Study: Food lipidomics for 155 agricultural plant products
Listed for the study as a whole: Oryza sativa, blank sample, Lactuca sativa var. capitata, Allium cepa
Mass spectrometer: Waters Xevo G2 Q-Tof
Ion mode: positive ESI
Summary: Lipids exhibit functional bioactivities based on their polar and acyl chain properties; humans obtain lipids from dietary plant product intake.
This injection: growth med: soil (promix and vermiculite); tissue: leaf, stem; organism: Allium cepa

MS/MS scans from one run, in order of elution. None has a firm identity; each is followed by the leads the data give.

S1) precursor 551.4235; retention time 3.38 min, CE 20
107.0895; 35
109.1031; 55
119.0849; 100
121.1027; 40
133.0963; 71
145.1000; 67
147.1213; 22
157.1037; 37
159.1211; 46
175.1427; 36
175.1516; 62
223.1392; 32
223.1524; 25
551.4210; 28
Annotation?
Ion formula probably C40H55O+. Much of the strong signal is not assigned to this ion.

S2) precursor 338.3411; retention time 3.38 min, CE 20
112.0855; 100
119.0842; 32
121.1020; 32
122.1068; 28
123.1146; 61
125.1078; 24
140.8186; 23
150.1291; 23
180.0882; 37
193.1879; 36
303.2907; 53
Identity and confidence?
Ion formula C22H44NO+; adduct and structure open. A better scan would help confirm this. Much of the strong signal is not assigned to this ion.

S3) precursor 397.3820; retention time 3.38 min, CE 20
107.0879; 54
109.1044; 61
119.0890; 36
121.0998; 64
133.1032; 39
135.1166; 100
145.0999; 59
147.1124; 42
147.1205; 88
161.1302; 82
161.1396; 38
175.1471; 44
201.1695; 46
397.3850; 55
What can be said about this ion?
Ion formula C29H49+; adduct and structure open. May be an in-source fragment. Much of the strong signal is not assigned to this ion.

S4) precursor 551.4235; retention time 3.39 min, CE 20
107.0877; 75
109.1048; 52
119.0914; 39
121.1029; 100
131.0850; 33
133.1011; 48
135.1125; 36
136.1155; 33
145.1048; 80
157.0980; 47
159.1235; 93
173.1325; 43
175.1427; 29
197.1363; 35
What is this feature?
Ion formula probably C40H55O+. Much of the strong signal is not assigned to this ion.

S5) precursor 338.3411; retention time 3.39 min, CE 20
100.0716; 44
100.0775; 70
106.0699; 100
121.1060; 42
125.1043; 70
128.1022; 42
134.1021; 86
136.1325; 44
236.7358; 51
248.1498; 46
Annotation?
Ion formula probably C22H44NO+. A better scan would help confirm this. Much of the strong signal is not assigned to this ion.

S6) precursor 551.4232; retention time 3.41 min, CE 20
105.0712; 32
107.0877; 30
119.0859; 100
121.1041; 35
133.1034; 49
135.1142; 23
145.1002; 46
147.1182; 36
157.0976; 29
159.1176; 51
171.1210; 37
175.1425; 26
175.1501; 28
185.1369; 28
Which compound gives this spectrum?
Ion formula C40H55O+; adduct and structure open. Much of the strong signal is not assigned to this ion.

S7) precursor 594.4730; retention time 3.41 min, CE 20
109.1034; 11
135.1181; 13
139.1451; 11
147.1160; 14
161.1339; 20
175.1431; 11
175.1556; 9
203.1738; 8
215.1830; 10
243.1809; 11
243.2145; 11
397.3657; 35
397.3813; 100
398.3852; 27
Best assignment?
Likely formula C35H60O6 ([M+NH4]+, ion C35H64NO6+). Likely class: Steroids and steroid derivatives. Estimated probability 0.80.
Fragment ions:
  m/z 397.3813 C29H49+
  m/z 397.3657 C25H49O3+
  m/z 161.1339 C12H17+
  m/z 147.1160 C11H15+
  m/z 135.1181 C10H15+

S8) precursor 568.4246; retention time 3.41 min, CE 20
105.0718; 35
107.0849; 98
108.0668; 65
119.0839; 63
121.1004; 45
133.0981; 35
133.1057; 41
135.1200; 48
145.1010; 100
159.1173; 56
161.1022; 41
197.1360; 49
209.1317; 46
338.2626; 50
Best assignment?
Ion formula probably C40H55O2+. What was isolated is the M+1 isotope of that ion.

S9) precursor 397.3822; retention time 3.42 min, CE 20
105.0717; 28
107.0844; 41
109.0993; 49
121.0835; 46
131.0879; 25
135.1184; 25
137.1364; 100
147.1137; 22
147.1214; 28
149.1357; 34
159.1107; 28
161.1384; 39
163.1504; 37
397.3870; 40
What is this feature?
Ion formula probably C29H49+. May be an in-source fragment. Much of the strong signal is not assigned to this ion.

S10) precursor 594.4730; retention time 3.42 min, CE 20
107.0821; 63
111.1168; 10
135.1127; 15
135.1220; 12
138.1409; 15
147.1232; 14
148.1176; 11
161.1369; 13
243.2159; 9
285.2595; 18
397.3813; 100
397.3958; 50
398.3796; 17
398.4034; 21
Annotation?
Likely formula C35H60O6 ([M+NH4]+, ion C35H64NO6+). Much of the strong signal is not assigned to this ion.

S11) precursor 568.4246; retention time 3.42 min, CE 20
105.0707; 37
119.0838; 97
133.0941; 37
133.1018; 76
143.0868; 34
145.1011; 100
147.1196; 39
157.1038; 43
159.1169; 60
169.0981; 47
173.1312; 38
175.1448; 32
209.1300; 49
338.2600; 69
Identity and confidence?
Ion formula probably C40H55O2+. What was isolated is the M+1 isotope of that ion.

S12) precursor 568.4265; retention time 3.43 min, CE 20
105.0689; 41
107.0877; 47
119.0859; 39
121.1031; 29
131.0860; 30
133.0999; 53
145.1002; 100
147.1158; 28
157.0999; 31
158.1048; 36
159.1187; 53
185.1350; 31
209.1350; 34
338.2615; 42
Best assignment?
Ion formula probably C40H55O2+. What was isolated is the M+1 isotope of that ion. Estimated probability 0.87.

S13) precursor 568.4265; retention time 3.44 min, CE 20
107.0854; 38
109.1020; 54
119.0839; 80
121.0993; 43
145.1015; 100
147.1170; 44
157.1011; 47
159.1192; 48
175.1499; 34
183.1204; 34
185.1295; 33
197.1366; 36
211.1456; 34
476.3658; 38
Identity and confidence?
Ion formula probably C40H55O2+. What was isolated is the M+1 isotope of that ion.

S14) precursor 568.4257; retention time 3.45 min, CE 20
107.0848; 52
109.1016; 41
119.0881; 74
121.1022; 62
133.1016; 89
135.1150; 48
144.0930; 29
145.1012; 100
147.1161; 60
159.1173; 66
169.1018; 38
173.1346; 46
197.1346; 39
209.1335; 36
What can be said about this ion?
Ion formula C40H55O2+; adduct and structure open. What was isolated is the M+1 isotope of that ion. Estimated probability 0.90.

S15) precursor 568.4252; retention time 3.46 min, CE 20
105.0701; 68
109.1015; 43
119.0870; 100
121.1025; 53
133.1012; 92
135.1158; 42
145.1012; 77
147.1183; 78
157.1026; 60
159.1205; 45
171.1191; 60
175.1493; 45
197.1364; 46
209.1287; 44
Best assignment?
Ion formula probably C40H55O2+. What was isolated is the M+1 isotope of that ion.
